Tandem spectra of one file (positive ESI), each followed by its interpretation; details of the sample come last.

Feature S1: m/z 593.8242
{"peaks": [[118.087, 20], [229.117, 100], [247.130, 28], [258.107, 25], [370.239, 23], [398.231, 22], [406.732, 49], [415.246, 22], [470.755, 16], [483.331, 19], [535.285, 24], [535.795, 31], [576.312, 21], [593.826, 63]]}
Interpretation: Small ions: 118.087 C5H12NO2+. Formula: undetermined. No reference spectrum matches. RT 187 s.

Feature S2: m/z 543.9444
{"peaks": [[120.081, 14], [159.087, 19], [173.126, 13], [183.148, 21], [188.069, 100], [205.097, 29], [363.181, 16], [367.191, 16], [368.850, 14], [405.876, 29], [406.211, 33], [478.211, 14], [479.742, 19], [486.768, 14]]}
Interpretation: Small ions: 120.081 C8H10N+. Formula: undetermined. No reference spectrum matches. RT 193 s.

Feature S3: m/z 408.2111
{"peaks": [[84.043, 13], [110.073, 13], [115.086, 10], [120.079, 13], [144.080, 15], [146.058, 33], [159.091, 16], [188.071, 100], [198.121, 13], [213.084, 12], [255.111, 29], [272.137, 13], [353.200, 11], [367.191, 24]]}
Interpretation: Small ions: 115.086 C5H11N2O+. Formula: undetermined. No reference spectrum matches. RT 195 s.

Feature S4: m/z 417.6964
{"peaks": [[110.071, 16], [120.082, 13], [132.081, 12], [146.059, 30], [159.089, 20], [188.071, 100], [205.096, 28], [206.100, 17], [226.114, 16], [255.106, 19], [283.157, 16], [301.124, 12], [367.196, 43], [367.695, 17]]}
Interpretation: Small ions: 132.081 C9H10N+. Formula: undetermined. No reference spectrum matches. RT 200 s.

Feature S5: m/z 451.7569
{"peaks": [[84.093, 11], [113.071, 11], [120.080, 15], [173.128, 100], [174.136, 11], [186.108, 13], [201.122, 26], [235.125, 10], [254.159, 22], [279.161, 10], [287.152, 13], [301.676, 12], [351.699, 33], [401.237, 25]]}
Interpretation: Small ions: 113.071 C5H9N2O+. Formula: undetermined. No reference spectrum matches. RT 214 s.

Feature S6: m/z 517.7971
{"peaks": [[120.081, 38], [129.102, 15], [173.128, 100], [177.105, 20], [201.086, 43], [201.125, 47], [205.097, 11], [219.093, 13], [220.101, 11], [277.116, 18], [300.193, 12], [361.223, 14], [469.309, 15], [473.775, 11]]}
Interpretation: Small ions: 120.081 C8H10N+. Commonly read as 120.081 (phenylalanine immonium), though other structures fit. Formula: undetermined. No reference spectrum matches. RT 228 s.

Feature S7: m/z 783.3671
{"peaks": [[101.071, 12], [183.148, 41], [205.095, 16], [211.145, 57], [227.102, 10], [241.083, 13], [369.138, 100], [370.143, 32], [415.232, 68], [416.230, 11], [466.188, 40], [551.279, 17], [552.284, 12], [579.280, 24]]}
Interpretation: Small ions: 101.071 C4H9N2O+. Formula: undetermined. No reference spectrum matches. RT 239 s.

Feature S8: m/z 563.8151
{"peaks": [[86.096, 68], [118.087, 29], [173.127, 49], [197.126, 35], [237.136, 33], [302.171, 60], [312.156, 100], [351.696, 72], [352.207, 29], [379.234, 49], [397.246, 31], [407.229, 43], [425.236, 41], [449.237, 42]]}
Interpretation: Small ions: 118.087 C5H12NO2+, 86.096 C5H12N+. Commonly read as 86.096 (leucine or isoleucine immonium), though other structures fit. Formula: undetermined. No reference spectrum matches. RT 261 s.

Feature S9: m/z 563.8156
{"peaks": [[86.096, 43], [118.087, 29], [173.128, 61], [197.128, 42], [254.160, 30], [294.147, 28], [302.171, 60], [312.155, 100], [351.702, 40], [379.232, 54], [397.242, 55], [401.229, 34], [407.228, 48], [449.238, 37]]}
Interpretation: Small ions: 118.087 C5H12NO2+, 86.096 C5H12N+. Commonly read as 86.096 (leucine or isoleucine immonium), though other structures fit. Formula: undetermined. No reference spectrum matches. RT 263 s.

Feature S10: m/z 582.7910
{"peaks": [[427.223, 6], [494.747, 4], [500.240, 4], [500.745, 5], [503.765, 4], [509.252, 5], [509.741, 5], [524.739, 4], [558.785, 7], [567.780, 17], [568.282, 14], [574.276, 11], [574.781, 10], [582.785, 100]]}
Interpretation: Formula: undetermined. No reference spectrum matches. RT 263 s.

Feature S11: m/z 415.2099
{"peaks": [[100.035, 5], [107.088, 14], [111.045, 5, "C6H7O2+"], [117.072, 11], [119.085, 100, "C9H11+"], [120.089, 5], [133.063, 7, "C7H10NaO+"], [136.931, 9], [154.946, 5], [172.950, 10], [176.124, 5], [190.959, 8], [213.977, 6], [327.189, 5]]}
Interpretation: C22H32NaO6+; most likely C22H32O6 as [M+Na]+. No structure assigned. RT 356 s.

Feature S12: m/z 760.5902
{"peaks": [[104.106, 9, "C5H14NO+"], [184.071, 100], [185.077, 15], [187.141, 11], [264.268, 7, "C18H34N+"], [274.095, 9], [352.286, 12, "C21H38NO3+"], [544.516, 10], [575.502, 19, "C37H67O4+ (C5H16NO4P lost)"], [577.519, 23, "C37H69O4+ (C5H14NO4P lost)"], [578.520, 16], [579.529, 8], [711.701, 7], [757.970, 7]]}
Interpretation: Probably PC 34:1, C42H82NO8P, as [M+H]+. This scan alone may not settle the call. RT 376 s.

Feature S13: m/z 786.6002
{"peaks": [[184.072, 18], [337.271, 2], [341.303, 3], [352.281, 3], [599.544, 2], [601.520, 4], [603.531, 28, "C39H71O4+ (C5H14NO4P lost)"], [604.535, 18], [605.548, 100, "C39H73O4+ (C5H12NO4P lost)"], [606.547, 9, "C38H72NO4+ (C6H13O4P lost)"], [777.104, 2], [786.596, 5, "C44H85NO8P+ (precursor)"]]}
Interpretation: Ion formula probably C44H85NO8P+. This scan alone may not settle the call. RT 379 s.

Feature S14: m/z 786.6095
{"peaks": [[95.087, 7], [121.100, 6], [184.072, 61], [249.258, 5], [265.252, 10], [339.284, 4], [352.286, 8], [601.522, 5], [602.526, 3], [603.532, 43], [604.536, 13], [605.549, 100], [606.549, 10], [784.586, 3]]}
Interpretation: Neutral losses: C6H12O6 to 606.549. Small ions: 95.087 C7H11+. Formula: undetermined. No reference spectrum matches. RT 381 s.

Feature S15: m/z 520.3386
{"peaks": [[86.095, 8, "C5H12N+"], [97.131, 4], [104.111, 5], [125.003, 11], [149.021, 4], [170.069, 4], [171.090, 3], [184.072, 100], [185.074, 15], [341.262, 4], [393.091, 4], [411.948, 3], [424.477, 4], [520.342, 4, "C26H51NO7P+ (precursor)"]]}
Interpretation: Tentatively the lipid LPC 18:2 (C26H50NO7P, [M+H]+). This scan alone may not settle the call. RT 382 s.

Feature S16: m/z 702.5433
{"peaks": [[129.101, 11], [155.012, 11], [181.007, 8], [184.073, 100], [266.275, 13], [279.275, 14], [313.279, 9], [337.271, 20, "C21H37O3+"], [339.288, 79, "C21H39O3+"], [340.286, 12, "C20H38NO3+"], [364.265, 8, "C25H34NO+"], [437.190, 14], [528.506, 8], [540.240, 9]]}
Interpretation: Ion formula probably C39H77NO7P+. Class: Glycerophospholipids. RT 384 s.

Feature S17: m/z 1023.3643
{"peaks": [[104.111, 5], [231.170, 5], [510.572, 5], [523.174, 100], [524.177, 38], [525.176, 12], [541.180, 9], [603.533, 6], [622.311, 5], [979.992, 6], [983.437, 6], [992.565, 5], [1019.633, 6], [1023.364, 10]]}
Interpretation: Ion formula probably C50H62F6NaO10S2+. This ion alone may not settle the call. Some main peaks are unassigned, so the spectrum may be mixed. RT 390 s.

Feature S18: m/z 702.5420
{"peaks": [[125.115, 8], [154.999, 8], [155.018, 8], [164.920, 9], [184.073, 79], [261.256, 8, "C19H33+"], [265.246, 11], [337.268, 10], [339.288, 100, "C21H39O3+"], [340.161, 8], [340.292, 19], [364.257, 18, "C18H39NO4P+"], [365.220, 8], [592.823, 8]]}
Interpretation: Ion formula probably C39H77NO7P+. Class: Glycerophospholipids. RT 396 s.

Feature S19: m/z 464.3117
{"peaks": [[84.081, 12, "C5H10N+"], [95.085, 10, "C7H11+"], [98.982, 13, "H4O4P+"], [109.098, 13], [124.017, 8], [136.017, 7], [161.138, 8], [292.301, 100, "C20H38N+ (C3H9O6P lost)"], [293.300, 34], [310.306, 40], [311.309, 16], [316.996, 8], [390.271, 10], [464.306, 18]]}
Interpretation: Tentatively the lipid LPE O-18:2 (C23H46NO6P, [M+H]+). RT 419 s.

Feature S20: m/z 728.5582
{"peaks": [[97.064, 9, "C6H9O+"], [184.075, 22], [245.226, 8, "C18H29+"], [307.297, 10, "C21H39O+"], [337.273, 100, "C21H37O3+"], [338.276, 20], [339.286, 75, "C21H39O3+"], [340.298, 14, "C24H38N+"], [363.289, 20, "C23H39O3+"], [364.261, 11], [390.268, 8], [392.292, 14], [587.531, 9], [591.538, 9, "C38H71O4+ (C3H8NO3P lost)"]]}
Interpretation: C41H79NO7P+; most likely C41H78NO7P as [M+H]+. No structure assigned. Class: Glycerophospholipids. RT 422 s.

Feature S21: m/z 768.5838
{"peaks": [[125.004, 7], [133.083, 14], [184.072, 100], [204.090, 8], [215.078, 6], [239.268, 7], [313.273, 9, "C19H37O3+"], [343.265, 8, "C23H35O2+"], [484.289, 7], [579.527, 7], [625.516, 9], [631.549, 7], [690.325, 7], [768.582, 10, "C44H83NO7P+ (precursor)"]]}
Interpretation: Tentatively the lipid PC O-36:4 (C44H82NO7P, [M+H]+). RT 426 s.

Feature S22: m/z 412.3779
{"peaks": [[103.053, 9, "C8H7+"], [119.085, 15, "C9H11+"], [133.064, 13, "C9H9O+"], [136.931, 15], [172.952, 12], [181.030, 9], [190.963, 11], [223.962, 11], [255.231, 47, "C16H31O2+ (C9H19NO lost)"], [256.235, 25], [312.289, 100, "C19H38NO2+ (C6H12O lost)"], [313.292, 24], [321.215, 14], [412.374, 19, "C25H50NO3+ (precursor)"]]}
Interpretation: Ion formula probably C25H50NO3+. RT 429 s.

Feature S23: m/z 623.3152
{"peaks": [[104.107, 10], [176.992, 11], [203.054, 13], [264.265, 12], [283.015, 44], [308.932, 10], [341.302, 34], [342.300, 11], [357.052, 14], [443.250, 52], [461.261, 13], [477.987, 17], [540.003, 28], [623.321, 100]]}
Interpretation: Ion formula probably C27H53NaO12P+. This scan alone may not settle the call. RT 431 s.

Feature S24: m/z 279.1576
{"peaks": [[121.030, 45], [148.966, 5], [149.001, 11], [149.022, 100, "C8H5O3+ (C8H18O lost)"], [150.026, 16], [178.081, 9], [218.096, 5], [221.122, 10]]}
Interpretation: Tentatively Dibutyl phthalate, CCCCOC(=O)c1ccccc1C(=O)OCCCC or a related isomer (C16H22O4, [M+H]+). Class: Benzene and substituted derivatives. RT 438 s.
Candidates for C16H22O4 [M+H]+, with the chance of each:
- Dibutyl phthalate, CCCCOC(=O)c1ccccc1C(=O)OCCCC 0.61
- Diisobutyl phthalate, CC(C)COC(=O)c1ccccc1C(=O)OCC(C)C 0.08
- other 0.31

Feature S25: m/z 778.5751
{"peaks": [[127.049, 8], [184.073, 100], [245.046, 10], [337.286, 11], [339.284, 9], [361.278, 31], [362.272, 15], [387.290, 21, "C25H39O3+"], [389.306, 9], [395.282, 10], [472.162, 9], [591.565, 9], [721.474, 10], [723.502, 9]]}
Interpretation: Ion formula probably C45H81NO7P+. RT 438 s.

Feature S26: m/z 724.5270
{"peaks": [[91.053, 9, "C7H7+"], [109.102, 10, "C8H13+"], [121.099, 12], [161.139, 10], [184.070, 100], [280.277, 9], [337.270, 42, "C21H37O3+"], [339.289, 25, "C21H39O3+"], [361.273, 54, "C23H37O3+"], [363.285, 16], [364.259, 11], [392.288, 10], [583.501, 10], [587.539, 12, "C39H71O3+ (C2H4NO4P lost)"]]}
Interpretation: Composition C41H75NO7P+; not identified further. Class: Glycerophospholipids. RT 447 s.

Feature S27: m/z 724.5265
{"peaks": [[95.083, 8], [175.147, 14, "C13H19+"], [184.074, 100], [185.075, 12], [186.073, 10], [279.267, 19, "C19H35O+"], [337.274, 57, "C21H37O3+"], [339.288, 17, "C21H39O3+"], [361.270, 32, "C23H37O3+"], [362.274, 20], [363.284, 13], [364.262, 8], [392.292, 16], [587.536, 15, "C39H71O3+ (C2H4NO4P lost)"]]}
Interpretation: Ion formula probably C41H75NO7P+. RT 450 s.

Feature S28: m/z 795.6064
{"peaks": [[184.072, 100], [185.072, 13], [339.290, 5], [340.289, 5], [353.280, 5], [355.297, 5], [478.335, 4], [605.549, 10], [606.552, 35, "C35H77NO4P+ (C10H7NO3 lost)"], [607.554, 24], [608.556, 4], [655.561, 11], [656.564, 5], [795.605, 8, "C45H84N2O7P+ (precursor)"]]}
Interpretation: Ion formula probably C45H84N2O7P+. This ion alone may not settle the call. RT 450 s.

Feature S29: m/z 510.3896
{"peaks": [[86.098, 14], [87.101, 8], [104.107, 48, "C5H14NO+"], [124.933, 7], [124.999, 17, "C2H6O4P+"], [140.069, 6, "C7H10NO2+"], [167.976, 19], [184.074, 100], [185.075, 17], [185.988, 8], [213.965, 8], [367.320, 11, "C23H43O3+ (C3H14NO3P lost)"], [449.239, 25], [510.391, 54, "C26H57NO6P+ (precursor)"]]}
Interpretation: C26H57NO6P+; most likely C26H56NO6P as [M+H]+. No structure assigned. Class: Glycerophospholipids. RT 452 s.

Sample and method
Species: Homo sapiens
MS platform: maXis
Method: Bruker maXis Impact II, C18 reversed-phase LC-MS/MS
Material: sputum
Clinical group: cystic fibrosis
Extract: ethyl acetate and methanol
Title: Longitudinal CF Sputum Samples
